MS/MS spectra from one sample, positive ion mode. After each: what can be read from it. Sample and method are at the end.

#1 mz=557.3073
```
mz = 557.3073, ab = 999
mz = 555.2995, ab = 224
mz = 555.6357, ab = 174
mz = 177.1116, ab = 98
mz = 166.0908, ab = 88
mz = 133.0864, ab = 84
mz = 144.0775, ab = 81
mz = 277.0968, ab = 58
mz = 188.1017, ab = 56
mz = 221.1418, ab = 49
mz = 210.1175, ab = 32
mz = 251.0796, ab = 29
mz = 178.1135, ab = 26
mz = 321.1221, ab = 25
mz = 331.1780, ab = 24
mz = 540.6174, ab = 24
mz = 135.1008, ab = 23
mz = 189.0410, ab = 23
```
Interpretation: Best ion formula, uncertain: C30H46NaO8+. Elutes at 315 s.

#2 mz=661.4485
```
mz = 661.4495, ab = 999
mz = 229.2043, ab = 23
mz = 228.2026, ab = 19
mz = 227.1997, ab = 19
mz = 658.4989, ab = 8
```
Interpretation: Best ion formula, uncertain: C33H66NaO11+. This ion alone may not settle the call. Elutes at 570 s.

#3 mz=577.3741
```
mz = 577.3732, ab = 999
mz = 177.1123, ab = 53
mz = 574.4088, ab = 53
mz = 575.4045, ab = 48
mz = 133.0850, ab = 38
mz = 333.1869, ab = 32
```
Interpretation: Best ion formula, uncertain: C33H53O8+. Elutes at 583 s.
Peak formulas, by exact mass: 333.1869 C16H29O7+ | 577.3732 C33H53O8+ precursor

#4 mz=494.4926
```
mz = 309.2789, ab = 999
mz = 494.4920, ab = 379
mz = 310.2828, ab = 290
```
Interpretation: Ion C32H64NO2+, likely [M]+ of C32H64NO2; structure open. A better scan would help confirm this. Elutes at 677 s.
Chance of each structure for C32H64NO2 [M]+: 0.10 CCCCCCCCC=CCCCCCCCC(=O)OCC[N+](C)(C)CCCCCCCCCC (in silico) | 0.90 not listed
Peak formulas, by exact mass: 309.2789 C20H37O2+ | 494.4920 C32H64NO2+ precursor

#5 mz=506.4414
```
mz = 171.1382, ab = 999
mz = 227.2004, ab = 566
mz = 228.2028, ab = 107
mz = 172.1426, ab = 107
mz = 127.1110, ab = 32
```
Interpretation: Tentative formulas, best first: C28H60NO6+, score 0.40. Elutes at 700 s.

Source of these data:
Source given for the study: Homo sapiens
Mass spectrometer: maXis
Material: child mattress dust
Health: no asthma
Data set: Mattress Dust
Tags: asthma
